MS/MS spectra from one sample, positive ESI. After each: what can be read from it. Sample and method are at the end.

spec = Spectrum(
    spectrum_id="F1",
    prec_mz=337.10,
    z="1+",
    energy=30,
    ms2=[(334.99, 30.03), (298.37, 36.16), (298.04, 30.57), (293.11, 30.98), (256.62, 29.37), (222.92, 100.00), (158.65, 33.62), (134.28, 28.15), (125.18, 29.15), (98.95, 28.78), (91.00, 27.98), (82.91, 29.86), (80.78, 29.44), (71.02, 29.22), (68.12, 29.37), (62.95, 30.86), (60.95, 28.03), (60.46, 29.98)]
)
Best ion formula, uncertain: C18H18NaO5+. Another ion of the same compound would help confirm this. Retention 12.4 min.

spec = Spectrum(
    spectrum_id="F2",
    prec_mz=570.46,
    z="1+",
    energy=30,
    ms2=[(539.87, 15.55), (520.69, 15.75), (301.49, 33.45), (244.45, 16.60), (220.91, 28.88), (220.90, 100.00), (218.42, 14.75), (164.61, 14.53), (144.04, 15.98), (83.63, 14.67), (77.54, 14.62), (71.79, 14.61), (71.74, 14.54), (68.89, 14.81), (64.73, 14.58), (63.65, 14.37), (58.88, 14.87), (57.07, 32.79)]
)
The ion is C29H64NO9+. A better scan would help confirm this. The spectrum may be mixed. Retention 12.5 min.

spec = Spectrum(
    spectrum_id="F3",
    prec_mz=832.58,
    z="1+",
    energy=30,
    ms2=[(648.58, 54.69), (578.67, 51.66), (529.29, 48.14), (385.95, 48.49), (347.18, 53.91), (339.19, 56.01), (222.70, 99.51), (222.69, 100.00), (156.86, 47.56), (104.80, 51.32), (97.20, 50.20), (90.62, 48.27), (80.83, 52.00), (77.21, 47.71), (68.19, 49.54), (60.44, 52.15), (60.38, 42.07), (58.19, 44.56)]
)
The ion is C46H84NNaO8P+. Another ion of the same compound would help confirm this. Retention 12.5 min.

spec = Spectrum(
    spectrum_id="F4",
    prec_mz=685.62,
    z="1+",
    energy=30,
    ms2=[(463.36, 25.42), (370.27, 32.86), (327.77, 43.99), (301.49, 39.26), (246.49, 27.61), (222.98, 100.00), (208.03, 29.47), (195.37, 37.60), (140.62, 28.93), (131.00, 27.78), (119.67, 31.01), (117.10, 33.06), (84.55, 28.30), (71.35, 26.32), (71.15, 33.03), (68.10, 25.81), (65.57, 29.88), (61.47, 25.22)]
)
Likely siloxane background ion. A better scan would help confirm this. Retention 12.5 min.

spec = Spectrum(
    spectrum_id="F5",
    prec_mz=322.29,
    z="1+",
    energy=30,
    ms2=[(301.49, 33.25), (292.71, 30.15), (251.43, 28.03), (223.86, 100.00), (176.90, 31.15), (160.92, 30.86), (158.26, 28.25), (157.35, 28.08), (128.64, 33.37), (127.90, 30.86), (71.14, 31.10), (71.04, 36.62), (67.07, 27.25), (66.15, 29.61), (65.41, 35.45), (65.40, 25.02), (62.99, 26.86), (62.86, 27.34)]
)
The ion is C17H40NO4+. A better scan would help confirm this. Retention 12.5 min.

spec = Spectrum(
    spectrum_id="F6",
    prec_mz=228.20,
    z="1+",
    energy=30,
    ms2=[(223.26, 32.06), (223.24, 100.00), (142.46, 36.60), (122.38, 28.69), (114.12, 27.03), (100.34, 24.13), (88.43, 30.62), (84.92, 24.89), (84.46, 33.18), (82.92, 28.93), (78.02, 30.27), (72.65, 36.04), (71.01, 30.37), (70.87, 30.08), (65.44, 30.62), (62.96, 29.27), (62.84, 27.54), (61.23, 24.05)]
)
The ion is C13H26NO2+. A better scan would help confirm this. Retention 12.5 min.

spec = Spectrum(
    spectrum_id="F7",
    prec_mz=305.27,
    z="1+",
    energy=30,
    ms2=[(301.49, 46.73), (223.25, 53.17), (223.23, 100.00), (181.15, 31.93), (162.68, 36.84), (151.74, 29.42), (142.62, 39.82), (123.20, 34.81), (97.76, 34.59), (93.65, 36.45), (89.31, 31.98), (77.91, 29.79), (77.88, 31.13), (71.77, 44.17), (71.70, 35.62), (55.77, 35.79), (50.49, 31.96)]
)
Best ion formula, uncertain: C17H37O4+. Another ion of the same compound would help confirm this. Retention 12.5 min.

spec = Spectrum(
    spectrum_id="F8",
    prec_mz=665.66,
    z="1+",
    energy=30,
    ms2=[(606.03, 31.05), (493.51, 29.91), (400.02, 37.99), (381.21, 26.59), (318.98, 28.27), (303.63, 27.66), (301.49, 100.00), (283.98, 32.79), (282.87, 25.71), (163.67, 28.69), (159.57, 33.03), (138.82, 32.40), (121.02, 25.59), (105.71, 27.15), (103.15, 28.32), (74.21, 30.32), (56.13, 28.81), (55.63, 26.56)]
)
Best ion formula, uncertain: C42H85N2O3+. A better scan would help confirm this. Retention 12.5 min.

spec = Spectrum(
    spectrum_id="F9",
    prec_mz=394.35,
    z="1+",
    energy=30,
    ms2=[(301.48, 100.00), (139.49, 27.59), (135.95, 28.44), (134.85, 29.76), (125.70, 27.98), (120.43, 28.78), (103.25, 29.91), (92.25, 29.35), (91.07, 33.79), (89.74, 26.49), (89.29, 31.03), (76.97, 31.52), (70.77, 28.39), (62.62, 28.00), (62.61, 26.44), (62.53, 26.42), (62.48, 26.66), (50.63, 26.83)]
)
The ion is C21H48NO5+. A better scan would help confirm this. Retention 12.5 min.

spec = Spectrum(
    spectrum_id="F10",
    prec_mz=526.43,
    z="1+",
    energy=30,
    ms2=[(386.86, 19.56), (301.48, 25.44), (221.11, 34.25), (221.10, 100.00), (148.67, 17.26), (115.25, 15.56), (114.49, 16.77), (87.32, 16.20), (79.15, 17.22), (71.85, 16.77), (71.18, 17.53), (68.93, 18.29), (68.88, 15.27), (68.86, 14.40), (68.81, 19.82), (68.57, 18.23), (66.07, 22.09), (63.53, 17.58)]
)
The ion is C27H60NO8+. A better scan would help confirm this. Retention 12.5 min.

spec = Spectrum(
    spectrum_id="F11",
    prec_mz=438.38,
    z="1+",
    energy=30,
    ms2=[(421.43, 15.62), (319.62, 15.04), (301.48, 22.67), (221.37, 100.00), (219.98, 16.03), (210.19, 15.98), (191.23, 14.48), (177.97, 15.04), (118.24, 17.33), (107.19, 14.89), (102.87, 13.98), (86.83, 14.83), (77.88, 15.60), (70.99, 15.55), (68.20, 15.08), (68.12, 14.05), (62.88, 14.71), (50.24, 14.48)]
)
The ion is C23H52NO6+. A better scan would help confirm this. Retention 12.5 min.

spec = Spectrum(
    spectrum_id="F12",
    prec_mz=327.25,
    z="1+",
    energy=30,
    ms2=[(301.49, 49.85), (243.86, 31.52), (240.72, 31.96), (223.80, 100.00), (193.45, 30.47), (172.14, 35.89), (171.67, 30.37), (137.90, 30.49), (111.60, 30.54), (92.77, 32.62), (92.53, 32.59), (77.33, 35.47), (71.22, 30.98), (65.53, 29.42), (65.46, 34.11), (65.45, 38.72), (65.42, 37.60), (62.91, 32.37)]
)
Best ion formula, uncertain: C17H36NaO4+. Another ion of the same compound would help confirm this. Retention 12.5 min.

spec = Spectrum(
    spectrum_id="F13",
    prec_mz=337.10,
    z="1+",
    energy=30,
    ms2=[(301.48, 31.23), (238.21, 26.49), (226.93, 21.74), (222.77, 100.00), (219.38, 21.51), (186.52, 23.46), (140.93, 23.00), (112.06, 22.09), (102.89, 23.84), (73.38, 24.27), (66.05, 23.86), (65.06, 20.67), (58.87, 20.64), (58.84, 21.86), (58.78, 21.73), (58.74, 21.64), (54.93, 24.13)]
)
Best ion formula, uncertain: C18H18NaO5+. Another ion of the same compound would help confirm this. Retention 12.5 min.

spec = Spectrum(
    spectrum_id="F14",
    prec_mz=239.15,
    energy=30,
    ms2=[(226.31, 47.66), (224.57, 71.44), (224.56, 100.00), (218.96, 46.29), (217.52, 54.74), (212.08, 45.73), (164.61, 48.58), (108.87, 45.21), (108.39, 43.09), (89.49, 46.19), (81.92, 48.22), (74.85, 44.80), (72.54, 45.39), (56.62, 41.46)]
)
The ion is C10H23O6+. A better scan would help confirm this. The spectrum may be mixed. Retention 12.6 min.

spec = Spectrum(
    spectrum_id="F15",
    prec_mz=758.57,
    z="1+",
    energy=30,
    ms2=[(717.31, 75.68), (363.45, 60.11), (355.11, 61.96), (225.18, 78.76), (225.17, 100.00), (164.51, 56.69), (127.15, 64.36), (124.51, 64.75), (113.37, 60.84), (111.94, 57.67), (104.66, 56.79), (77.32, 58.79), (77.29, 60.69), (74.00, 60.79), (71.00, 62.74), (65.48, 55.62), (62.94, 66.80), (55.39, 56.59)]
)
The ion is C42H81NO8P+. A better scan would help confirm this. Retention 12.6 min.

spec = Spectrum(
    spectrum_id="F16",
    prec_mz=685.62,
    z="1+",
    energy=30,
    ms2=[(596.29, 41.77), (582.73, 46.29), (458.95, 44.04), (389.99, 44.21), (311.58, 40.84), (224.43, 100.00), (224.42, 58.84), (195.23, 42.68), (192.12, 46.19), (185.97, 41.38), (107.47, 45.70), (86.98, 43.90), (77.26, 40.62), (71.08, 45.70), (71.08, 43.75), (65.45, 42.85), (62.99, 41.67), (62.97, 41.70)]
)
Likely siloxane background ion. A better scan would help confirm this. Retention 12.6 min.

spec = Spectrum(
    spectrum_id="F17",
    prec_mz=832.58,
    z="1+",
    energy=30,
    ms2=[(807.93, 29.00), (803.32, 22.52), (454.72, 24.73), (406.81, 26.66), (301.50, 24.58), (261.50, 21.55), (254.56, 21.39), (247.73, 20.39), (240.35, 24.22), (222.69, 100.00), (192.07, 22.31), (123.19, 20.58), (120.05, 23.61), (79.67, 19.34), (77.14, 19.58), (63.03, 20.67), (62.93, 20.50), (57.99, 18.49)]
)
The ion is C46H84NNaO8P+. Another ion of the same compound would help confirm this. Retention 12.6 min.

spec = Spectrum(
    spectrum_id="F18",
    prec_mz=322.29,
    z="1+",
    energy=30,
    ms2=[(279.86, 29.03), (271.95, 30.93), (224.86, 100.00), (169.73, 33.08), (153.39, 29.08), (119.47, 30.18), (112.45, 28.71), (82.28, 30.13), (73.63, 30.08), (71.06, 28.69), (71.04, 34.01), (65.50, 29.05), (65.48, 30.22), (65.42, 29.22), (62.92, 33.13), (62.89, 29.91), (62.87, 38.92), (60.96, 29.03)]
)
The ion is C17H40NO4+. A better scan would help confirm this. Retention 12.6 min.

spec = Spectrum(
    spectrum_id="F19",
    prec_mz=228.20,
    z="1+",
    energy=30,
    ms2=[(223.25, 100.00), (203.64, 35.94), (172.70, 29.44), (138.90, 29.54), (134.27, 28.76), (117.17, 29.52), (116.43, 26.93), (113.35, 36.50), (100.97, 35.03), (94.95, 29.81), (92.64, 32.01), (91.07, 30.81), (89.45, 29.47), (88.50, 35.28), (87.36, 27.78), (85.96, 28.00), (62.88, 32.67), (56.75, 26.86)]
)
The ion is C13H26NO2+. A better scan would help confirm this. Retention 12.6 min.

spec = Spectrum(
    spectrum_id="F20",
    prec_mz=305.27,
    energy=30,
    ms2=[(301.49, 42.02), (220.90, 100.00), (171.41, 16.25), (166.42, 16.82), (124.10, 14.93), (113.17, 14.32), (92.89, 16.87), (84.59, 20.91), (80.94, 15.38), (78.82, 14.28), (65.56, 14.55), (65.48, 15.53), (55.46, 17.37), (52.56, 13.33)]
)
Best ion formula, uncertain: C17H37O4+. Another ion of the same compound would help confirm this. Retention 12.6 min.

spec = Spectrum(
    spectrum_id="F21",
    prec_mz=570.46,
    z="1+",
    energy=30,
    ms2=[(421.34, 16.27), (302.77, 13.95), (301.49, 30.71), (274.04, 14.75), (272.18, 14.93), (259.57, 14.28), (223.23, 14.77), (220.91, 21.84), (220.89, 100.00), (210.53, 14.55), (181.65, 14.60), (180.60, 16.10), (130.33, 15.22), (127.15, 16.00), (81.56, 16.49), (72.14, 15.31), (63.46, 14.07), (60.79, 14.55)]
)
The ion is C29H64NO9+. A better scan would help confirm this. Retention 12.6 min.

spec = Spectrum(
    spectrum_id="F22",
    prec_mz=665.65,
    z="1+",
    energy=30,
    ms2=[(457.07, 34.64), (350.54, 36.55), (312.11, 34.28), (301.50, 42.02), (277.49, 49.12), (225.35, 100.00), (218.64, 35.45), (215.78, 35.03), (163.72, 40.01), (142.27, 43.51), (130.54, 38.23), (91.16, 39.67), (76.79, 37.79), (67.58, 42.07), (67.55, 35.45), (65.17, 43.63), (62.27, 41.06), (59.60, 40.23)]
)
Best ion formula, uncertain: C42H85N2O3+. A better scan would help confirm this. Retention 12.6 min.

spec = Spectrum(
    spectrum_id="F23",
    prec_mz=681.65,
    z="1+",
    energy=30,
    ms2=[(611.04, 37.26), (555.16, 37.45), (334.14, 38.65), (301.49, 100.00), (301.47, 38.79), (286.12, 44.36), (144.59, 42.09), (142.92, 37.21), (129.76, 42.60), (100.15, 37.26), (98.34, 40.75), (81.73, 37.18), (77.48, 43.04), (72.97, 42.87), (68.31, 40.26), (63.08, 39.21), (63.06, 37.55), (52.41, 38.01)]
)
The ion is C42H85N2O4+. A better scan would help confirm this. Retention 12.6 min.

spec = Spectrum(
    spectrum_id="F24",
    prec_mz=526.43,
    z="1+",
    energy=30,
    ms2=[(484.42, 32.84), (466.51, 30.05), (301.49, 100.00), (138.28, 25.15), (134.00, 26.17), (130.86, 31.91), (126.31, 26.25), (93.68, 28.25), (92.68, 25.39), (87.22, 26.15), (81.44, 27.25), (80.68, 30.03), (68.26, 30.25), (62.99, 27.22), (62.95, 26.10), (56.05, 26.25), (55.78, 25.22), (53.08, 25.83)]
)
The ion is C27H60NO8+. A better scan would help confirm this. Retention 12.6 min.

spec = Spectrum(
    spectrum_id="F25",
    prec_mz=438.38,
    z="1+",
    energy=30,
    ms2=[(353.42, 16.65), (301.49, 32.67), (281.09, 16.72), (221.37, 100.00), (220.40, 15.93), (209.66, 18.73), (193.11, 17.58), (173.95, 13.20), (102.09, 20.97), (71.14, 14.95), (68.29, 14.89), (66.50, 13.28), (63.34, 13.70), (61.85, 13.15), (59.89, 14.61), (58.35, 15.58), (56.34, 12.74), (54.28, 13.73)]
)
The ion is C23H52NO6+. A better scan would help confirm this. Retention 12.6 min.

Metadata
Instrument: Thermo Q Exactive HF-X Orbitrap
Method: reversed phase C30, polarity switching
Run type: pooled QC
Sample metadata: sample source: Plasma VLDL Fraction; chromatography: Reversed phase; Thermo Accucore C30 (150 x 2.1 mm, 2.6 µm); material: Blood (plasma)
Project: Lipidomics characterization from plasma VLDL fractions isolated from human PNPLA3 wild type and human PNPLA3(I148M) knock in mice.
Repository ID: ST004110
